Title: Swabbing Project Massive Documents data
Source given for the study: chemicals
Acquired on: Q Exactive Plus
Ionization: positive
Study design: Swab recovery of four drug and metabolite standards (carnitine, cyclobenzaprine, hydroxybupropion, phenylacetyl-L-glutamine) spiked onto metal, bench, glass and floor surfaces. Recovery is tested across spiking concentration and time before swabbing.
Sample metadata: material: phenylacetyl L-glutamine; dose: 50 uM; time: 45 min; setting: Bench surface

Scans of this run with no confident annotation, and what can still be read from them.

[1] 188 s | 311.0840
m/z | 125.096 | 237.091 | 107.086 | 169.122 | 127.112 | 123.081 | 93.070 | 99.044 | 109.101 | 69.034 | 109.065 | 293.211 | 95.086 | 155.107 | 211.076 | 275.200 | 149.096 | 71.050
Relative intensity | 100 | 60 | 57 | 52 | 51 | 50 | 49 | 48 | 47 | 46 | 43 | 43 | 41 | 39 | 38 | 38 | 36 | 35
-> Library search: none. Tentative formulas, best first: C18H16O3P+ (81% of fragment height); C19H16ClO2+ (81% of fragment height). Low-mass fragments fit 109.101 C8H13+, 107.086 C8H11+, 95.086 C7H11+, 93.070 C7H9+, 71.050 C4H7O+, 69.034 C4H5O+.

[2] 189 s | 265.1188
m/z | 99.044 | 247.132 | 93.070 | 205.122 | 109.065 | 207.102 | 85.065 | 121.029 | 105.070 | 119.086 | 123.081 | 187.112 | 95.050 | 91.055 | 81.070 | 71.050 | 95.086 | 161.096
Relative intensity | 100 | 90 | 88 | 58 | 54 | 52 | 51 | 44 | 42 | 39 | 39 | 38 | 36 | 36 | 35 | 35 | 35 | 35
label | C5H7O2+ | - | C7H9+ (piece *Cc1ccccc1) | - | C7H9O+ | C12H15O3+ loss of CH2N2O | C5H9O+ | C7H5O2+ | C8H9+ | C9H11+ | C8H11O+ | - | C6H7O+ | C7H7+ benzyl/tropylium | C6H9+ | C4H7O+ | C7H11+ | C11H13O+
-> Best structure, with high confidence: Phenylacetylglutamine, NC(=O)CCC(NC(=O)Cc1ccccc1)C(=O)O (C13H16N2O4, [M+H]+). Likely class: Carboxylic acids and derivatives. This scan alone may not settle the call. Confidence 0.93.
Chance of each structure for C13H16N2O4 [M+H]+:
- Phenylacetylglutamine, NC(=O)CCC(NC(=O)Cc1ccccc1)C(=O)O: 93%
- not listed: 7%

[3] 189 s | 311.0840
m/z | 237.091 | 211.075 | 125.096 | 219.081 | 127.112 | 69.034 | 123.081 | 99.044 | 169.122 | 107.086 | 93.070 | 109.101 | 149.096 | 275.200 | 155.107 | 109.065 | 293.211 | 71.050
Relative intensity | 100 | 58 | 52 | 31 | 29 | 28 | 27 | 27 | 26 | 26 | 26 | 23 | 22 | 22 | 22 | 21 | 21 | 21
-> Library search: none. Tentative formulas, best first: C18H16O3P+ (87% of fragment height); C19H16ClO2+ (87% of fragment height). Low-mass fragments fit 109.101 C8H13+, 107.086 C8H11+, 93.070 C7H9+, 71.050 C4H7O+, 69.034 C4H5O+.

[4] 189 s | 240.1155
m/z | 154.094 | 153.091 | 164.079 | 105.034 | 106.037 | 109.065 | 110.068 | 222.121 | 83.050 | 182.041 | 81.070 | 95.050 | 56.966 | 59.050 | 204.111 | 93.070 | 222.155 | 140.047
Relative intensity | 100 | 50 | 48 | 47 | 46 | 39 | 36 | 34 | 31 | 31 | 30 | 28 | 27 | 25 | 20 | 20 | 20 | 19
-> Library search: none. Formula: undetermined. Low-mass fragments fit 95.050 C6H7O+, 93.070 C7H9+, 81.070 C6H9+, 59.050 C3H7O+.

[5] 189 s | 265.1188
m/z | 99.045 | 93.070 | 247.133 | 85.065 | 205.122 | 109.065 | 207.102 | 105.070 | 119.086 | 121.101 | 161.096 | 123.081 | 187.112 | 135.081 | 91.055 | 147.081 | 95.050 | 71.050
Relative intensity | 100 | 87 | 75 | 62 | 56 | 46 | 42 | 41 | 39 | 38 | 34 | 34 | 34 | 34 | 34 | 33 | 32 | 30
label | C5H7O2+ | C7H9+ (piece *Cc1ccccc1) | - | C5H9O+ | - | C7H9O+ | C12H15O3+ loss of CH2N2O | C8H9+ | C9H11+ | C9H13+ | C11H13O+ | C8H11O+ | - | C9H11O+ | C7H7+ benzyl/tropylium | C10H11O+ | C6H7O+ | C4H7O+
-> Best structure, with high confidence: Phenylacetylglutamine, NC(=O)CCC(NC(=O)Cc1ccccc1)C(=O)O (C13H16N2O4, [M+H]+). This scan alone may not settle the call. Confidence 0.93.
Chance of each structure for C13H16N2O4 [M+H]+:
- Phenylacetylglutamine, NC(=O)CCC(NC(=O)Cc1ccccc1)C(=O)O: 93%
- not listed: 7%

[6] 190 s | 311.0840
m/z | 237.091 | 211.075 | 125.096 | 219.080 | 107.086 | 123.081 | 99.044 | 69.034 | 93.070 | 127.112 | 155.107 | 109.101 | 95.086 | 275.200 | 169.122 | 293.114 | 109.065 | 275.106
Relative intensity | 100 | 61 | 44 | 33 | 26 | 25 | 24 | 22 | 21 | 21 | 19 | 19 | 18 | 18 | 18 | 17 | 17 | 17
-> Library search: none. Tentative formulas, best first: C18H16O3P+ (83% of fragment height); C19H16ClO2+ (87% of fragment height). If right, neutral C18H15O3P, [M+H]+. Under C18H16O3P+: assigned ions: 107.086 C8H11+, 93.070 C7H9+.

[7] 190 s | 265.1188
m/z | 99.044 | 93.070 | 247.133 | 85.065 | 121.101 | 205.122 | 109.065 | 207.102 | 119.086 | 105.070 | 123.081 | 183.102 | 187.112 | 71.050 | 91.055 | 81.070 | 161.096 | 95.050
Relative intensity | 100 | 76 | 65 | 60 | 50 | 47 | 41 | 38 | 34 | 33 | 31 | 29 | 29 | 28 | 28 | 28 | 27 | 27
label | C5H7O2+ | C7H9+ (piece *Cc1ccccc1) | - | C5H9O+ | C9H13+ | - | C7H9O+ | C12H15O3+ loss of CH2N2O | C9H11+ | C8H9+ | C8H11O+ | C10H15O3+ loss of C3H2N2O | - | C4H7O+ | C7H7+ benzyl/tropylium | C6H9+ | C11H13O+ | C6H7O+
-> Best structure, with high confidence: Phenylacetylglutamine, NC(=O)CCC(NC(=O)Cc1ccccc1)C(=O)O (C13H16N2O4, [M+H]+). This scan alone may not settle the call. Confidence 0.93.
Chance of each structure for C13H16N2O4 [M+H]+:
- Phenylacetylglutamine, NC(=O)CCC(NC(=O)Cc1ccccc1)C(=O)O: 93%
- not listed: 7%

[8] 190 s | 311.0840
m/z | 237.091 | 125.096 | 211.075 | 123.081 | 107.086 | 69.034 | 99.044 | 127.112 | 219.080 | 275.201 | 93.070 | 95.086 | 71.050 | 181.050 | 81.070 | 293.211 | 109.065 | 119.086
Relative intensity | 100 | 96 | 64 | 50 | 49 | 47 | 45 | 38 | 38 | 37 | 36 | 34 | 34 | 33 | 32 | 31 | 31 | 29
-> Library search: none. Tentative formulas, best first: C19H16ClO2+ (87% of fragment height); C18H16O3P+ (87% of fragment height). Low-mass fragments fit 119.086 C9H11+, 107.086 C8H11+, 95.086 C7H11+, 93.070 C7H9+, 81.070 C6H9+, 71.050 C4H7O+, 69.034 C4H5O+.
